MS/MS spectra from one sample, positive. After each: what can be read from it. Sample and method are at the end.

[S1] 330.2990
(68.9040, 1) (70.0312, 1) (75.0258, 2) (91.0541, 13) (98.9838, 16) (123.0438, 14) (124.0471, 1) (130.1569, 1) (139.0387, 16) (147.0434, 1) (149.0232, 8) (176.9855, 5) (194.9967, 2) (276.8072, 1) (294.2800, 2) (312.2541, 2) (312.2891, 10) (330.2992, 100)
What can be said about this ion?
Ion C19H40NO3+, likely [M+H]+ of C19H39NO3; structure open. Retention 7.4 min.

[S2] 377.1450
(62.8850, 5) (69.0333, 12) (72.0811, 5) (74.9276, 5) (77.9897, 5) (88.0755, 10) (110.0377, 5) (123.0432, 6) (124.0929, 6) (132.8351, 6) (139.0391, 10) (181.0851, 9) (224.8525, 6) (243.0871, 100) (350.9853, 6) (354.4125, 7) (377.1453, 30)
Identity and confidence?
Tentatively Riboflavin, Cc1cc2nc3c(=O)[nH]c(=O)nc-3n(CC(O)C(O)C(O)CO)c2cc1C (C17H20N4O6, [M+H]+). Likely class: Pteridines and derivatives. (p = 0.56). Retention 7.4 min.
Chance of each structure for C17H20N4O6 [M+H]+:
Riboflavin, Cc1cc2nc3c(=O)[nH]c(=O)nc-3n(CC(O)C(O)C(O)CO)c2cc1C: 0.56
Cc1ccc2c(nc3c(=O)[nH]c(=O)nc-3n2CC(O)C(O)C(O)CO)c1C: 0.13
none of these: 0.31
Fragment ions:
69.0333 C4H5O+
72.0811 C4H10N+
88.0755 C4H10NO+
123.0432 C7H7O2+
139.0391 C7H7O3+
181.0851 C10H13O3+
243.0871 C12H11N4O2+
377.1453 precursor

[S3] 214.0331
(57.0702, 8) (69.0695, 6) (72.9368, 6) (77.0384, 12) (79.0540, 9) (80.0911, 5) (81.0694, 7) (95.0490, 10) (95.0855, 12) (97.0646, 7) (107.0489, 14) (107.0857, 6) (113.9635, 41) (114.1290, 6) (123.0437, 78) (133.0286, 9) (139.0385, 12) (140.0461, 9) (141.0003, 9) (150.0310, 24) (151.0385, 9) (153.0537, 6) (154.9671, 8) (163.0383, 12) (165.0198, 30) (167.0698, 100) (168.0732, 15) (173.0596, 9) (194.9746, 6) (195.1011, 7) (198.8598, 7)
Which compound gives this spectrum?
Small ions: 139.0385 C7H7O3+. No formula scored well. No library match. Retention 7.4 min.

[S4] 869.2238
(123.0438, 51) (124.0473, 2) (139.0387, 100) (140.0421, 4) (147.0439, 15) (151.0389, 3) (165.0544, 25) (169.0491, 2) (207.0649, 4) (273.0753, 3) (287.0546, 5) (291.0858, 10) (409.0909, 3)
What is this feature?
Small ions: 139.0387 C7H7O3+, 123.0438 C7H7O2+. No formula scored well. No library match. Retention 7.5 min.

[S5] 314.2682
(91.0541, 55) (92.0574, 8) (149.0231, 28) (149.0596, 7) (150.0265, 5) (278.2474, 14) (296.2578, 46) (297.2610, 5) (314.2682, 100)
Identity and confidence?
Ion formula probably C18H36NO3+. The call may need more than this one scan. (p = 0.59). Retention 7.5 min.
Fragment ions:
91.0541 C7H7+
278.2474 C18H32NO+ loss of 2 H2O
296.2578 C18H34NO2+ loss of H2O
314.2682 precursor

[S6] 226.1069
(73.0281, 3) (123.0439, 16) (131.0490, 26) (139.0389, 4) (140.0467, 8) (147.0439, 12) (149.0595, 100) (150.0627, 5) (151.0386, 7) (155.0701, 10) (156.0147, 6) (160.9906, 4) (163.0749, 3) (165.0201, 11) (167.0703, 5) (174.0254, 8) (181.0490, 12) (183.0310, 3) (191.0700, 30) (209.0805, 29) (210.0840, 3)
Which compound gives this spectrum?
[M+NH4]+ of C11H12O4; a weak lead is 5-(3,4-Dihydroxybenzyl)-4,5-dihydrofuran-2(3H)-one, O=C1CCC(Cc2ccc(O)c(O)c2)O1 or something close to it. Likely class: Phenols. (p = 0.60). Retention 7.5 min.
Chance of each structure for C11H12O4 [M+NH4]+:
5-(3,4-Dihydroxybenzyl)-4,5-dihydrofuran-2(3H)-one, O=C1CCC(Cc2ccc(O)c(O)c2)O1: 0.44
none of these: 0.56
Fragment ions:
123.0439 C7H7O2+
131.0490 C9H7O+ loss of C2H9NO3
147.0439 C9H7O2+ loss of C2H9NO2
149.0595 C9H9O2+ loss of C2H7NO2
151.0386 C8H7O3+ loss of C3H9NO
155.0701 C8H11O3+ loss of C3H5NO
167.0703 C9H11O3+ loss of C2H5NO
181.0490 C9H9O4+ loss of C2H7N
191.0700 C11H11O3+ loss of H2O + NH3
209.0805 C11H13O4+ loss of NH3

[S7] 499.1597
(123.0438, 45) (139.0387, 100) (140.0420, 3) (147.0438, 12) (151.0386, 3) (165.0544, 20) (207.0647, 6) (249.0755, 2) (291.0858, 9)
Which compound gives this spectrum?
Ion C26H27O10+, likely [M+H]+ of C26H26O10; structure open. Likely class: Flavonoids. (p = 0.86). Retention 7.6 min.
Chance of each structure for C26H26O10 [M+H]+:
Phylloflavan, O=C(CC(O)CCc1ccc(O)c(O)c1)OC1Cc2c(O)cc(O)cc2OC1c1ccc(O)c(O)c1: 0.26
O=C(OC1Cc2c(O)cc(O)cc2OC1c1ccc(O)c(O)c1)C(O)CCCc1ccc(O)c(O)c1: 0.09
O=C(CC(O)CCc1ccc(O)c(O)c1)OC1Cc2cc(O)c(O)cc2OC1c1ccc(O)c(O)c1: 0.04
none of these: 0.61
Fragment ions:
123.0438 C7H7O2+
139.0387 C7H7O3+
147.0438 C9H7O2+
165.0544 C9H9O3+
207.0647 C11H11O4+
291.0858 C15H15O6+

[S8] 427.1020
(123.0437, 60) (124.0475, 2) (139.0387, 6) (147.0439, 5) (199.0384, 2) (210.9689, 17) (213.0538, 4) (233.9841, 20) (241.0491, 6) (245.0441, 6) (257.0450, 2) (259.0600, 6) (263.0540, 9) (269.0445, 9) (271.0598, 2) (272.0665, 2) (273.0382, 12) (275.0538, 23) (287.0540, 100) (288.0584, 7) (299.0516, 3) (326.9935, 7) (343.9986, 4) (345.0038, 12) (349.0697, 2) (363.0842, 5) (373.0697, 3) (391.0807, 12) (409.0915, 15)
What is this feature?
Ion C22H19O9+, likely [M+H]+ of C22H18O9; structure open. (p = 0.86). Retention 7.6 min.
Fragment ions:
123.0437 C7H7O2+
139.0387 C7H7O3+
147.0439 C9H7O2+
213.0538 C13H9O3+
241.0491 C14H9O4+
245.0441 C13H9O5+
259.0600 C14H11O5+
263.0540 C13H11O6+
269.0445 C15H9O5+
273.0382 C14H9O6+
275.0538 C14H11O6+
287.0540 C15H11O6+
363.0842 C21H15O6+ loss of CH2O2 + H2O
391.0807 C22H15O7+ loss of 2 H2O
409.0915 C22H17O8+ loss of H2O

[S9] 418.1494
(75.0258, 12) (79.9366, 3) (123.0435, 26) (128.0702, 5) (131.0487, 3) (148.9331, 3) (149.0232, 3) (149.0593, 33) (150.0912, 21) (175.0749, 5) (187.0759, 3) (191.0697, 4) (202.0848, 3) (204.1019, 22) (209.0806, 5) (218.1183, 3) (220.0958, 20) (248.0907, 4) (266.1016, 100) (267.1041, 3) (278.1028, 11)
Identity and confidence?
Ion C21H24NO8+, likely [M+H]+ of C21H23NO8; structure open. Likely class: Flavonoids. (p = 0.84). Retention 7.6 min.
Fragment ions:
123.0435 C7H7O2+
128.0702 C6H10NO2+
149.0593 C9H9O2+
150.0912 C9H12NO+
175.0749 C11H11O2+
191.0697 C11H11O3+
204.1019 C12H14NO2+
209.0806 C11H13O4+
220.0958 C12H14NO3+
266.1016 C13H16NO5+
278.1028 C14H16NO5+

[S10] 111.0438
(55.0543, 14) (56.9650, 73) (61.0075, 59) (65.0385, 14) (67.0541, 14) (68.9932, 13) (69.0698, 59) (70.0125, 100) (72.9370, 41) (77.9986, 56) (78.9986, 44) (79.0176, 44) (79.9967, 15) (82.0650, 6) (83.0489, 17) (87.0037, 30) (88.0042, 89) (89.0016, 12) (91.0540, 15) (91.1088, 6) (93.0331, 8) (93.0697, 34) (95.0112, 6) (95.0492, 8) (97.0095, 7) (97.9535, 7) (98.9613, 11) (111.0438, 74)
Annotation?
Composition C6H7O2+; not identified further. Possibly formed in the source. Much of the strong signal is not assigned to this ion. Retention 7.6 min.

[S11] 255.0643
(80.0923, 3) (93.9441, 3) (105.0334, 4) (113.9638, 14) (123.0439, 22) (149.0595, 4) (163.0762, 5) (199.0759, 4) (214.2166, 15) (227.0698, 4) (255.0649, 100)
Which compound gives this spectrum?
Ion formula probably C15H11O4+. Retention 7.7 min.

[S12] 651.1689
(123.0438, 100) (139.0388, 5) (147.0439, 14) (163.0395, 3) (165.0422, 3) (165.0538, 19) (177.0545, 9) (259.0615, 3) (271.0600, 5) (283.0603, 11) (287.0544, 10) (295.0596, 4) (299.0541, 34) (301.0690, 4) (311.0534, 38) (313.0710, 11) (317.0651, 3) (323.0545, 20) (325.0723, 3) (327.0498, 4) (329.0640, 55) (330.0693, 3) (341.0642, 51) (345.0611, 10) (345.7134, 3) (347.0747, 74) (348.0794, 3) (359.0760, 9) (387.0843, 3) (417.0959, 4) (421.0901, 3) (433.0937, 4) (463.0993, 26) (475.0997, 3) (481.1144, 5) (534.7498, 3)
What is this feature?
Ion formula probably C33H31O14+. (p = 0.51). Retention 7.7 min.
Fragment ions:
123.0438 C7H7O2+
139.0388 C7H7O3+
147.0439 C9H7O2+
165.0538 C9H9O3+
177.0545 C10H9O3+
271.0600 C15H11O5+
283.0603 C16H11O5+
287.0544 C15H11O6+
299.0541 C16H11O6+
301.0690 C16H13O6+
311.0534 C17H11O6+
313.0710 C17H13O6+
323.0545 C18H11O6+
329.0640 C17H13O7+
341.0642 C18H13O7+
345.0611 C17H13O8+
347.0747 C17H15O8+
359.0760 C18H15O8+

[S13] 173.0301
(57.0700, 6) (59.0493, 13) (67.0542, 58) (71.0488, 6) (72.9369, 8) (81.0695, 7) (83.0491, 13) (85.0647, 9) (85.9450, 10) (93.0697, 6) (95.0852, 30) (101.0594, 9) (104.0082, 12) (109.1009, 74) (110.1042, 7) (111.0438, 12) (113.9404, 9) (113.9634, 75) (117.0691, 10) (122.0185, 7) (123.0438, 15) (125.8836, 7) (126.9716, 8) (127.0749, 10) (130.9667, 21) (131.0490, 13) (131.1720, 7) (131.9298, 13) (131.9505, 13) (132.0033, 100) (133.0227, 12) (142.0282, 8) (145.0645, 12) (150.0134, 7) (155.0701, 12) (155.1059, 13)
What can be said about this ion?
No formula scored well. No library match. Retention 7.7 min.

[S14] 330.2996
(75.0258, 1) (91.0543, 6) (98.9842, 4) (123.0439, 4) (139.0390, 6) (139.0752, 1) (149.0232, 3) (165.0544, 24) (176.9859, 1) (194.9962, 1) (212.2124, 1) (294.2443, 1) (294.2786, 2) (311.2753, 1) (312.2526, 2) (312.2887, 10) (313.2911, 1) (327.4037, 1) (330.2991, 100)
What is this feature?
Ion C19H40NO3+, likely [M+H]+ of C19H39NO3; structure open. Retention 7.7 min.

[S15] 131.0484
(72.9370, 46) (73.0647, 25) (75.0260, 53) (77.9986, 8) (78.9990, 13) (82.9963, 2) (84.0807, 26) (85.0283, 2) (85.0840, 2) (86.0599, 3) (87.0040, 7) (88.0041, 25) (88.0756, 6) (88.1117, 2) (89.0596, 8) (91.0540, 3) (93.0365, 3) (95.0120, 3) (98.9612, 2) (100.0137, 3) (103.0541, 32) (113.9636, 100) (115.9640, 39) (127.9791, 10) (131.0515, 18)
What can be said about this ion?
Precursor loses CO to 103.0541. Small ions: 103.0541 C8H7+, 84.0807 C5H10N+. No formula scored well. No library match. Retention 7.8 min.

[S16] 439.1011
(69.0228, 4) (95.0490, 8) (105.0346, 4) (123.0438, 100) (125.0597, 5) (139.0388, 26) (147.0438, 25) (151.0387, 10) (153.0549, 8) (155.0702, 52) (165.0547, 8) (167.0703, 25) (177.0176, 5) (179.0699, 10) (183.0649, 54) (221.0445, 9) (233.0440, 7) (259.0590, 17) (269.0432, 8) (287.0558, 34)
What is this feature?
Candidate ion formulas, none certain: C23H19O9+ (score 0.80, explains 95%). If C23H19O9+: fragment formulas: 287.0558 C15H11O6+, 269.0432 C15H9O5+, 259.0590 C14H11O5+, 233.0440 C12H9O5+, 221.0445 C11H9O5+, 183.0649 C9H11O4+, 179.0699 C10H11O3+, 177.0176 C9H5O4+, 167.0703 C9H11O3+, 165.0547 C9H9O3+, 155.0702 C8H11O3+, 153.0549 C8H9O3+, 151.0387 C8H7O3+, 147.0438 C9H7O2+, 139.0388 C7H7O3+, 125.0597 C7H9O2+, 123.0438 C7H7O2+, 95.0490 C6H7O+. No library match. Retention 7.8 min.

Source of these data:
Listed for the study as a whole: Aspergillaceae sp., Meruliaceae sp.
Acquired on: Q Exactive Plus
Material: unwetted wood shavings
Extract: 50/50 methanol/water
Study: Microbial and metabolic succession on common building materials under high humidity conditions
